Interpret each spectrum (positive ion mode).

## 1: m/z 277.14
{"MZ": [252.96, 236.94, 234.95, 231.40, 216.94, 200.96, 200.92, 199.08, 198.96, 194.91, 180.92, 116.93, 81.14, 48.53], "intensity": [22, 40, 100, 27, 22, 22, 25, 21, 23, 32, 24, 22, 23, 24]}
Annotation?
Ion formula probably C16H21O4+. This spectrum alone may not be enough to confirm it. Retention 350 s.

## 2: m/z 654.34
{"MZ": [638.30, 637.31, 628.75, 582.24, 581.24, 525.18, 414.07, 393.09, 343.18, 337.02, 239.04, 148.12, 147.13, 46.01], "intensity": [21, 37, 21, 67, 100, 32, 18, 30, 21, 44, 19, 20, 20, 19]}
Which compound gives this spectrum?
Ion formula probably C33H54NO8P2+. This spectrum alone may not be enough to confirm it. Estimated probability 0.57. Retention 478 s.

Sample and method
Instrument: maXis
Sample: run type: blank
Study: ICBG Stuffs Upload
